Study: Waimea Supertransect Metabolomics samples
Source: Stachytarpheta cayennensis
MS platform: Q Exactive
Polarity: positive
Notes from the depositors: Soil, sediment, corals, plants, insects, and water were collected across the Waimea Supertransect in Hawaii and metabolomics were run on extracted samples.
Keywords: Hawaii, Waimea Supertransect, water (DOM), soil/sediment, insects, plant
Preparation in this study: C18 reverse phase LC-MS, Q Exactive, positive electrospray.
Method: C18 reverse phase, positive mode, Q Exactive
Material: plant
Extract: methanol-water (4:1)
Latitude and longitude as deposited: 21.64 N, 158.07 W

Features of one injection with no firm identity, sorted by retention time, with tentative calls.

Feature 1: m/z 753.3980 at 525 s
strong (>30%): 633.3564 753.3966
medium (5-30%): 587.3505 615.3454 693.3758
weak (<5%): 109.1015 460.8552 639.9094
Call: Ion formula probably C44H58NaO9+.
Peak formulas, by exact mass: 753.3966 C44H58NaO9+ precursor; 693.3758 C42H54NaO7+; 633.3564 C40H50NaO5+; 615.3454 C40H48NaO4+; 587.3505 C39H48NaO3+; 109.1015 C8H13+

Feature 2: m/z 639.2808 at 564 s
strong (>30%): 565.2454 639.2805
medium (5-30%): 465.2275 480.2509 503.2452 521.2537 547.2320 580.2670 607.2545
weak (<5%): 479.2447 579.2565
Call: Ion formula probably C36H39N4O7+.
Peak formulas, by exact mass: 639.2805 C36H39N4O7+ precursor; 607.2545 C35H35N4O6+; 565.2454 C33H33N4O5+; 480.2509 C27H34N3O5+; 465.2275 C28H33O6+

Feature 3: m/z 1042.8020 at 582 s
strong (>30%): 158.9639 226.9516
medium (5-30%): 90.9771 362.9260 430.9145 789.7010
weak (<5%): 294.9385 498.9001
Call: Reads as salt cluster ion (C15H11O26F6Na14+).

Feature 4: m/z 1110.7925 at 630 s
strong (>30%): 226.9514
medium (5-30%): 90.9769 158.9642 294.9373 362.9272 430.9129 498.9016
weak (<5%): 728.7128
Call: Reads as salt cluster ion (C16H12O28F6Na15+).

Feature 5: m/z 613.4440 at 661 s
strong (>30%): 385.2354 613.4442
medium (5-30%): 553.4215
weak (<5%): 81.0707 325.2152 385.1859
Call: Ion formula probably C36H62NaO6+.
Peak formulas, by exact mass: 613.4442 C36H62NaO6+ precursor; 385.2354 C22H34NaO4+; 325.2152 C20H30NaO2+; 81.0707 C6H9+
Ranked candidates for C36H62O6 [M+Na]+: [4-(acetyloxymethyl)-2,3-didodecoxyphenyl]methyl acetate, CCCCCCCCCCCCOc1c(COC(C)=O)ccc(COC(C)=O)c1OCCCCCCCCCCCC: 11%; other: 89%

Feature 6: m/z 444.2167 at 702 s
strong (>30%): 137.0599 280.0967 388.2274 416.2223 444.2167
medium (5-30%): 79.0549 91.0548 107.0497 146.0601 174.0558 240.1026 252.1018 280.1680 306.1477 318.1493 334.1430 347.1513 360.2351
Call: Losses from the precursor: CO to 416.2223. Fragments with one fitting formula: 107.0497 C7H7O+, 91.0548 C7H7+, 79.0549 C6H7+. Tentative formulas, best first: C20H34N3O6S+ 0.41.

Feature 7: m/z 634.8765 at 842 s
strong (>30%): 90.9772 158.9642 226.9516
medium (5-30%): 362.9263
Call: Reads as inorganic or metal-containing ion.

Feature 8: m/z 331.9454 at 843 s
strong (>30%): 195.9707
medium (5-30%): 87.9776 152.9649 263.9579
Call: Reads as inorganic or metal-containing ion.

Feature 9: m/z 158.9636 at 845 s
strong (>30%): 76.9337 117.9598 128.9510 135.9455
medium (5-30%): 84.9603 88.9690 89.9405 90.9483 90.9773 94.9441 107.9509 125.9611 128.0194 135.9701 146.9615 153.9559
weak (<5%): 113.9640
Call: Reads as inorganic or metal-containing ion.
